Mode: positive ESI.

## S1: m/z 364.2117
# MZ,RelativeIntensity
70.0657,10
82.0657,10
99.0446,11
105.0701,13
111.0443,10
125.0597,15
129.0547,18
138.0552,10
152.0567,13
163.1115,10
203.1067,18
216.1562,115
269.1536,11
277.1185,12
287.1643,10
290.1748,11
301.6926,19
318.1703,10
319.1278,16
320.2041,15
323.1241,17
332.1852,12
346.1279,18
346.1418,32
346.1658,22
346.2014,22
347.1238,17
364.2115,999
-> Composition C20H30NO5+; not identified further. This scan alone may not settle the call. RT = 2.7 min

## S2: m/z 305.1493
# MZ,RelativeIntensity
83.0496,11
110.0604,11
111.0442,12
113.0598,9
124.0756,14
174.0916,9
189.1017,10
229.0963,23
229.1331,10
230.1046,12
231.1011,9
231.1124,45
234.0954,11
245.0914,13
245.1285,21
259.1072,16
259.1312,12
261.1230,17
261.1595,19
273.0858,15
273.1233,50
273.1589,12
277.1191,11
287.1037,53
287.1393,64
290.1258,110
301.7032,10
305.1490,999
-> Ion C16H21N2O4+, likely [M+H]+ of C16H20N2O4; structure open. Confidence 0.74. RT = 2.5 min.
Peaks:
305.1490: C16H21N2O4+ (precursor)
290.1258: C15H18N2O4+•
287.1393: C16H19N2O3+ loss of H2O
277.1191: C14H17N2O4+ loss of C2H4
273.1233: C15H17N2O3+ loss of CH4O
261.1595: C15H21N2O2+ loss of CO2
261.1230: C14H17N2O3+ loss of C2H4O
245.1285: C14H17N2O2+ loss of C2H4O2
231.1124: C13H15N2O2+ loss of C3H6O2
231.1011: C14H15O3+ loss of C2H6N2O
230.1046: C13H14N2O2+•
229.1331: C14H17N2O+ loss of C2H4O3
189.1017: C11H13N2O+
174.0916: C11H12NO+
124.0756: C7H10NO+
113.0598: C6H9O2+
111.0442: C6H7O2+
110.0604: C6H8NO+
83.0496: C5H7O+

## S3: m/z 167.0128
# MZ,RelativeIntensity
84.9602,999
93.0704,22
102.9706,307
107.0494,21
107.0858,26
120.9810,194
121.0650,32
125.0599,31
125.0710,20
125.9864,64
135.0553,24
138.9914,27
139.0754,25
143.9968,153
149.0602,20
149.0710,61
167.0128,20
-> Reads as inorganic or metal-containing ion. Confidence 0.80. RT = 2.8 min

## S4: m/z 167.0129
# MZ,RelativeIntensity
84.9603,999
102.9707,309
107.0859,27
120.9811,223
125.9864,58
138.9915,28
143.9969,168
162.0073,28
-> Reads as inorganic or metal-containing ion. Confidence 0.80. RT = 2.5 min

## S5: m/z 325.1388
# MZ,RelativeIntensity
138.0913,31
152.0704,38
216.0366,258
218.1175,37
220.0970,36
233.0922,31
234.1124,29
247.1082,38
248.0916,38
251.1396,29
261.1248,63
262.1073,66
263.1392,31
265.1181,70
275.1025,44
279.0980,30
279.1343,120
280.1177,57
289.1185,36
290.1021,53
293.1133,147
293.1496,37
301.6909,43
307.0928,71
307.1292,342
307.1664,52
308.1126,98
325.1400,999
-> Ion C15H21N2O6+, likely [M+H]+ of C15H20N2O6; structure open. Confidence 0.75. RT = 2.8 min.
Peaks:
325.1400: C15H21N2O6+ (precursor)
308.1126: C15H18NO6+ loss of NH3
307.1292: C15H19N2O5+ loss of H2O
293.1133: C14H17N2O5+ loss of CH4O
290.1021: C15H16NO5+ loss of H2O + NH3
289.1185: C15H17N2O4+ loss of 2 H2O
280.1177: C14H18NO5+ loss of CH3NO
279.1343: C14H19N2O4+ loss of CH2O2
279.0980: C13H15N2O5+ loss of C2H6O
275.1025: C14H15N2O4+ loss of CH6O2
265.1181: C13H17N2O4+ loss of C2H4O2
263.1392: C14H19N2O3+ loss of CH2O3
262.1073: C14H16NO4+ loss of CH5NO2
261.1248: C14H17N2O3+ loss of CH2O2 + H2O
251.1396: C13H19N2O3+ loss of C2H2O3
248.0916: C13H14NO4+ loss of C2H7NO2
247.1082: C13H15N2O3+ loss of C2H6O3
234.1124: C13H16NO3+ loss of C2H5NO3
233.0922: C12H13N2O3+ loss of C3H8O3
220.0970: C12H14NO3+
218.1175: C13H16NO2+
152.0704: C8H10NO2+
138.0913: C8H12NO+

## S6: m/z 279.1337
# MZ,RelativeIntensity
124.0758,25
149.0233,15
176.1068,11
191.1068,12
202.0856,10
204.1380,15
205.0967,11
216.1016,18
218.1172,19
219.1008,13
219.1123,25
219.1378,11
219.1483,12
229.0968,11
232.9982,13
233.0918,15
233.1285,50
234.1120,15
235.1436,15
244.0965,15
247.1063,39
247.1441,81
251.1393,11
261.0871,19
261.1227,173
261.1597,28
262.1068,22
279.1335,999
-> Tentative composition C14H19N2O4+. Possibly formed in the source. RT = 2.7 min

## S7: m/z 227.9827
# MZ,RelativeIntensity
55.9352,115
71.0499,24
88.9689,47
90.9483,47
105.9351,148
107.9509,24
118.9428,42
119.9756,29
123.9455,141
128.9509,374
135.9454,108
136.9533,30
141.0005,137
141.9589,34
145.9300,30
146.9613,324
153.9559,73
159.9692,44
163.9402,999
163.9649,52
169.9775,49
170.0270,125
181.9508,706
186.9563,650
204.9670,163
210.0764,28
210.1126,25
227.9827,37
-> Reads as inorganic or metal-containing ion. Confidence 0.80. RT = 2.6 min

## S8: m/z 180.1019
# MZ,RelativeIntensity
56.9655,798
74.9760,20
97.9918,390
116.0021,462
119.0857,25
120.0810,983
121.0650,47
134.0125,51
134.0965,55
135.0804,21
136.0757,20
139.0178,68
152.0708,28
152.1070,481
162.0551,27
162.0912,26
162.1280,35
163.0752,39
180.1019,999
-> Ion C10H14NO2+, likely [M+H]+ of C10H13NO2; structure open. RT = 2.7 min

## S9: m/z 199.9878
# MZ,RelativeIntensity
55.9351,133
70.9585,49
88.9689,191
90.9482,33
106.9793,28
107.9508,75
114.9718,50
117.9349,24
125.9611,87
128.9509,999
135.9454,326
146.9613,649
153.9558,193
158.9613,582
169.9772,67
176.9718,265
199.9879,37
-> Reads as inorganic or metal-containing ion. Confidence 0.80. RT = 2.8 min

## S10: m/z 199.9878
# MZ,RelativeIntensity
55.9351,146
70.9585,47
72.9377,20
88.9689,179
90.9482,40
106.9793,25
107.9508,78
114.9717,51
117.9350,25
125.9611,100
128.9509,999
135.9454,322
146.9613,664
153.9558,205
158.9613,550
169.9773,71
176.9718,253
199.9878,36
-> Reads as inorganic or metal-containing ion. Confidence 0.80. RT = 2.9 min

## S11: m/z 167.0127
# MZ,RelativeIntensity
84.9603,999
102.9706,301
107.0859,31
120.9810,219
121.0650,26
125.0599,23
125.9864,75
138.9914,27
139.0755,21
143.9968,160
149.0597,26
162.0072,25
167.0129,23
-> Reads as inorganic or metal-containing ion. Confidence 0.80. RT = 2.9 min

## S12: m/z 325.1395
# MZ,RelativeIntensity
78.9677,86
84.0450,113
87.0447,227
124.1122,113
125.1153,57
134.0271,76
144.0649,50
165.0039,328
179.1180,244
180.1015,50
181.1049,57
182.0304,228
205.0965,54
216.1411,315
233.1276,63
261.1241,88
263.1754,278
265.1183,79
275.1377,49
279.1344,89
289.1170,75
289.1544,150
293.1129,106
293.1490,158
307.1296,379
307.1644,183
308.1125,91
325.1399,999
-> Ion C15H21N2O6+, likely [M+H]+ of C15H20N2O6; structure open. RT = 2.6 min

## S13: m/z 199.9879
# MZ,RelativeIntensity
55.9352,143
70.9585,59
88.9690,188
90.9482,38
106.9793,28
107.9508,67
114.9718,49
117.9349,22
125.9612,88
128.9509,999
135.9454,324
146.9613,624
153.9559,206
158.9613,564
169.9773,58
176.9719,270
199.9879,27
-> Reads as inorganic or metal-containing ion. Confidence 0.80. RT = 2.6 min

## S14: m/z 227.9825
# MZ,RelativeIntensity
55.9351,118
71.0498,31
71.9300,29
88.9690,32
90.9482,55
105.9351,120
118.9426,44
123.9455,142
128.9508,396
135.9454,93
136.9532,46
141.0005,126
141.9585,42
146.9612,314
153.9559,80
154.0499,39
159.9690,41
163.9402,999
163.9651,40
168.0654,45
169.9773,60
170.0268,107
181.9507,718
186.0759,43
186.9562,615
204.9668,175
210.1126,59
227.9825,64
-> Reads as inorganic or metal-containing ion. Confidence 0.80. RT = 2.9 min

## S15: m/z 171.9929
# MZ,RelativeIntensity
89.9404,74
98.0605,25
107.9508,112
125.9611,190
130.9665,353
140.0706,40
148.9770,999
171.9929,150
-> Reads as inorganic or metal-containing ion. Confidence 0.80. RT = 2.9 min

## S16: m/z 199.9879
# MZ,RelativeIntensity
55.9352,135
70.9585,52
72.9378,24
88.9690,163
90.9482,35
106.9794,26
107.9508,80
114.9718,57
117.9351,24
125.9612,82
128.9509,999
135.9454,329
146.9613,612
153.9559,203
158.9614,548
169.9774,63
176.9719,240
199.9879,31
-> Reads as inorganic or metal-containing ion. Confidence 0.80. RT = 2.7 min

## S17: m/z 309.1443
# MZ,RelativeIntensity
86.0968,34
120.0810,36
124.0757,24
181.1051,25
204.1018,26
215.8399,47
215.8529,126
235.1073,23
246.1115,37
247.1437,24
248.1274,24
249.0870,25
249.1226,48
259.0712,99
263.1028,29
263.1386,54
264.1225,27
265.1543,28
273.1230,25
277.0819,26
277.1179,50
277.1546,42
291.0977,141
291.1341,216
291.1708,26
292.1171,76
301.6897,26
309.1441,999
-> Ion C15H21N2O5+, likely [M+H]+ of C15H20N2O5; structure open. RT = 2.7 min

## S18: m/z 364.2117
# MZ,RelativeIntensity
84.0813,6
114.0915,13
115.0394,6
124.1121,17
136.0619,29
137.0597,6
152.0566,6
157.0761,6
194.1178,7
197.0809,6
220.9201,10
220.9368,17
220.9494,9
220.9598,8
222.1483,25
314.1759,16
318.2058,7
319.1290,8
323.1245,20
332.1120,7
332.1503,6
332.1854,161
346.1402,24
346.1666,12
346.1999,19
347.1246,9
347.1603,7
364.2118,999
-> Ion C20H30NO5+, likely [M+H]+ of C20H29NO5; structure open. Confidence 0.73. RT = 2.8 min.
Peaks:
364.2118: C20H30NO5+ (precursor)
332.1854: C19H26NO4+ loss of CH4O
314.1759: C19H24NO3+ loss of CH6O2
222.1483: C13H20NO2+
194.1178: C11H16NO2+
124.1121: C8H14N+
114.0915: C6H12NO+

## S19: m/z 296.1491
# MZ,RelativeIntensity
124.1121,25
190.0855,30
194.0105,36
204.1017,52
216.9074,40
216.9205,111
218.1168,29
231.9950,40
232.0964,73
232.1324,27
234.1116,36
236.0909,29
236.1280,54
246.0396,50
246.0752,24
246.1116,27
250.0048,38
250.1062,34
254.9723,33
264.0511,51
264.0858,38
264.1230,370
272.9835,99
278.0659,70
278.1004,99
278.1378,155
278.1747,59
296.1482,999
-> Composition C15H22NO5+; not identified further. This scan alone may not settle the call. RT = 2.8 min

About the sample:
Organism listed for the study: Synechococcus and Environmental
Instrument: Q-Exactive HF
Preparation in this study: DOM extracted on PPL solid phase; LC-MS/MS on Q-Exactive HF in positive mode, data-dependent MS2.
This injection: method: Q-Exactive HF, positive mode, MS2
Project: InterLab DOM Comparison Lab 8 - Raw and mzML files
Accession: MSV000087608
